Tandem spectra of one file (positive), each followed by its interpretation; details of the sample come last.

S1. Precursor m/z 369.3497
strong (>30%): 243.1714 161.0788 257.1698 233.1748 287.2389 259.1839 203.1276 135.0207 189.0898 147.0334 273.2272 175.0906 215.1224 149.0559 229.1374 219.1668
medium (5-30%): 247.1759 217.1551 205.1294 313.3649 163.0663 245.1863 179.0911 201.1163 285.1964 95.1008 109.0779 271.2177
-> Composition C27H45+; not identified further. A better scan would help confirm this. Some main peaks are unassigned, so the spectrum may be mixed. Eluted at 1728 s.

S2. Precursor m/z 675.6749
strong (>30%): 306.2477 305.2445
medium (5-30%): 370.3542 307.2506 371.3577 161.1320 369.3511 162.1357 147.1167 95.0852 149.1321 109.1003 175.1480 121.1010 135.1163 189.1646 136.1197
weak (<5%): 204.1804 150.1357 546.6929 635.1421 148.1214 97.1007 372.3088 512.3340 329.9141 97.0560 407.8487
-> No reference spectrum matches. No formula scored well. Fragments with one fitting formula: 161.1320 C12H17+, 149.1321 C11H17+, 147.1167 C11H15+, 135.1163 C10H15+, 121.1010 C9H13+, 95.0852 C7H11+. Eluted at 1733 s.

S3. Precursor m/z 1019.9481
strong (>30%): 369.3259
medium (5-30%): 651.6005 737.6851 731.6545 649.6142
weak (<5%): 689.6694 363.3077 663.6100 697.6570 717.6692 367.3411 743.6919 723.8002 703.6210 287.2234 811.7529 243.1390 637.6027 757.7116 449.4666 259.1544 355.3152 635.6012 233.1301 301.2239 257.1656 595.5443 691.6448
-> Ion formula probably C72H123O2+. A better scan would help confirm this. Some main peaks are unassigned, so the spectrum may be mixed. Eluted at 1737 s.

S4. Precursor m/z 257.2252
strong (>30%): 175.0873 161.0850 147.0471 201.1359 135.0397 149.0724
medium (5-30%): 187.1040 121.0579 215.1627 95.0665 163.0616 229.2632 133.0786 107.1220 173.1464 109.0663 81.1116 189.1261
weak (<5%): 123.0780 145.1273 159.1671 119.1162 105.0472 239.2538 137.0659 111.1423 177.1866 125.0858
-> Composition C19H29+; not identified further. A better scan would help confirm this. Some main peaks are unassigned, so the spectrum may be mixed. Eluted at 1737 s.

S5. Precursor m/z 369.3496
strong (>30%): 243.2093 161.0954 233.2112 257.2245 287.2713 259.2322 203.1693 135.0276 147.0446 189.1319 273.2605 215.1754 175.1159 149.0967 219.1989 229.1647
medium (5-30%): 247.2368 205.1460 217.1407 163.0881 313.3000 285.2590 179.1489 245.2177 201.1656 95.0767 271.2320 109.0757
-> Ion formula probably C27H45+. Some main peaks are unassigned, so the spectrum may be mixed. Eluted at 1739 s.

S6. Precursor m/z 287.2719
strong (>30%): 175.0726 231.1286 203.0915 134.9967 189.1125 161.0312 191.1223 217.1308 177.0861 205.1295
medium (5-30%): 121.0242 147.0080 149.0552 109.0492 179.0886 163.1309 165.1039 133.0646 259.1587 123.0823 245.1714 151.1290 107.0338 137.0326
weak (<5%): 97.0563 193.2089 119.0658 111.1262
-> Composition C21H35+; not identified further. A better scan would help confirm this. Some main peaks are unassigned, so the spectrum may be mixed. Eluted at 1740 s.

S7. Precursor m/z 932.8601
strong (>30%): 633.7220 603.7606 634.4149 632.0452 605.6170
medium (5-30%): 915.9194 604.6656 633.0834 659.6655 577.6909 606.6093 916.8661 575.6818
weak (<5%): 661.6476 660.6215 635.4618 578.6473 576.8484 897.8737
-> Ion formula probably C59H114NO6+. Eluted at 1743 s.

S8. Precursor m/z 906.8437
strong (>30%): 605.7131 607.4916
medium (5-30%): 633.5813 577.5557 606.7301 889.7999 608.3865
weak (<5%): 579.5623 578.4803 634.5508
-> Ion formula probably C57H112NO6+. A better scan would help confirm this. Eluted at 1744 s.

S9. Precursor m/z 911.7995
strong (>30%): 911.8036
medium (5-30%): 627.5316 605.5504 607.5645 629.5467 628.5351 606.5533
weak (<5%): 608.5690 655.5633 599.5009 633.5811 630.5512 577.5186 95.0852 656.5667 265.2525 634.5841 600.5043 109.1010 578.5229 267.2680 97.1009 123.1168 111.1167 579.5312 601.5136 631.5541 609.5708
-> Ion C57H108NaO6+, likely [M+Na]+ of C57H108O6; structure open. Class: Glycerolipids. (p = 0.87). Eluted at 1744 s.
Peak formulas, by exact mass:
  95.0852 C7H11+
  97.1009 C7H13+
  109.1010 C8H13+
  123.1168 C9H15+
  265.2525 C18H33O+
  267.2680 C18H35O+
  577.5186 C37H69O4+
  599.5009 C37H68NaO4+
  605.5504 C39H73O4+
  607.5645 C39H75O4+
  627.5316 C39H72NaO4+
  633.5811 C41H77O4+
  655.5633 C41H76NaO4+
  911.8036 C57H108NaO6+ precursor

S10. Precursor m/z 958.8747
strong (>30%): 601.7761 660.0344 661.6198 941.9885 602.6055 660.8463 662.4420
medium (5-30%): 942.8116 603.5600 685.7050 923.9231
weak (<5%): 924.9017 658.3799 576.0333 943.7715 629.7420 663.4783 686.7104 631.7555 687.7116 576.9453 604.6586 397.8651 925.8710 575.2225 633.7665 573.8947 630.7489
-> Ion formula probably C61H116NO6+. Eluted at 1746 s.

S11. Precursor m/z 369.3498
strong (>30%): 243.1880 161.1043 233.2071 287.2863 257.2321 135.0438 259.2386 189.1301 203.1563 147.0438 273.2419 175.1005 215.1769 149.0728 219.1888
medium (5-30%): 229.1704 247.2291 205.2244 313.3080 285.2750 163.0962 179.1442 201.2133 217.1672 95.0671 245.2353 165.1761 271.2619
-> Ion formula probably C27H45+. A better scan would help confirm this. Some main peaks are unassigned, so the spectrum may be mixed. Eluted at 1747 s.

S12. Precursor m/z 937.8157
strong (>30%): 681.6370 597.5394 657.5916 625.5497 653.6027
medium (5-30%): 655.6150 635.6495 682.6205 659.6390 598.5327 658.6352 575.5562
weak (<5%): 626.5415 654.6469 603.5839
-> Composition C59H110NaO6+; not identified further. A better scan would help confirm this. Eluted at 1753 s.

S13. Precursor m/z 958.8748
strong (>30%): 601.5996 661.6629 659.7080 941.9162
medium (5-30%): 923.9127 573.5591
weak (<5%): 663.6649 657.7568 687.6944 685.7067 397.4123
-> Ion formula probably C61H116NO6+. Eluted at 1755 s.

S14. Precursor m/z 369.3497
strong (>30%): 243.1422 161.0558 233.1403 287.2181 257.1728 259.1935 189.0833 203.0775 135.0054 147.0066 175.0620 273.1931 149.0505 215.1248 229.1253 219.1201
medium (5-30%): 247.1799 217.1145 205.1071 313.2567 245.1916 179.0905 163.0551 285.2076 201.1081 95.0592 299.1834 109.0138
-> Composition C27H45+; not identified further. A better scan would help confirm this. Some main peaks are unassigned, so the spectrum may be mixed. Eluted at 1759 s.

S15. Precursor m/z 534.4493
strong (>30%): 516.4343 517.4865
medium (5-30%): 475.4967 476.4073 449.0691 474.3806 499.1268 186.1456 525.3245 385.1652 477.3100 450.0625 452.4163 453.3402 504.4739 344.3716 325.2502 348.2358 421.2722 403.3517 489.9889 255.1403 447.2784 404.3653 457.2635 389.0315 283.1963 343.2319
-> Ion formula probably C33H60NO4+. Eluted at 1767 s.

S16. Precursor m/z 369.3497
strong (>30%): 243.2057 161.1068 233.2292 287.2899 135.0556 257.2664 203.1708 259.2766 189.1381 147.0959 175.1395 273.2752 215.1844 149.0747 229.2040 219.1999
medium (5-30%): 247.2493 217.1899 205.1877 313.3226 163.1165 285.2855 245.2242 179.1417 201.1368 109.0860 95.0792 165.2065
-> Ion formula probably C27H45+. A better scan would help confirm this. Some main peaks are unassigned, so the spectrum may be mixed. Eluted at 1769 s.

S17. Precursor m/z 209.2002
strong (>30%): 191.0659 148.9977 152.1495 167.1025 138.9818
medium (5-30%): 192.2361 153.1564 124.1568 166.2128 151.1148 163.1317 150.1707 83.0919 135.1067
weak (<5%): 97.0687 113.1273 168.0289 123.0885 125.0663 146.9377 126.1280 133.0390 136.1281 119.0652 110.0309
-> Composition C13H25N2+; not identified further. A better scan would help confirm this. Some main peaks are unassigned, so the spectrum may be mixed. Eluted at 1777 s.

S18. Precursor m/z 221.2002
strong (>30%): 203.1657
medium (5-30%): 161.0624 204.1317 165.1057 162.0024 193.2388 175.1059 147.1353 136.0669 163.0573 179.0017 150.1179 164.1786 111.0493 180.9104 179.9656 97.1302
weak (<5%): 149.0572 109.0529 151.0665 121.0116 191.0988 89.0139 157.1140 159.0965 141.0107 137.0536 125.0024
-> Ion formula probably C14H25N2+. Some main peaks are unassigned, so the spectrum may be mixed. Eluted at 1786 s.

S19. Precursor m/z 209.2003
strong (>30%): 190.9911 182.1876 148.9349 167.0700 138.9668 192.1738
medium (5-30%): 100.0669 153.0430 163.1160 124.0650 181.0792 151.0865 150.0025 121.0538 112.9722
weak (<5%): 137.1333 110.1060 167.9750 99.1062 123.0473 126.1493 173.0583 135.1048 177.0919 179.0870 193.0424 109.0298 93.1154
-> Composition C13H25N2+; not identified further. A better scan would help confirm this. Some main peaks are unassigned, so the spectrum may be mixed. Eluted at 1787 s.

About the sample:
Sample origin: Homo sapiens
Mass spectrometer: LTQ Velos ETD
Study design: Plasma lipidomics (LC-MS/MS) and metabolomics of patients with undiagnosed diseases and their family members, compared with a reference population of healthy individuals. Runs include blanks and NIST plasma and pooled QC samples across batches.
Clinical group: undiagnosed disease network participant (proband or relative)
Material: blood plasma
Method: LC-MS/MS lipidomics, positive mode
Project: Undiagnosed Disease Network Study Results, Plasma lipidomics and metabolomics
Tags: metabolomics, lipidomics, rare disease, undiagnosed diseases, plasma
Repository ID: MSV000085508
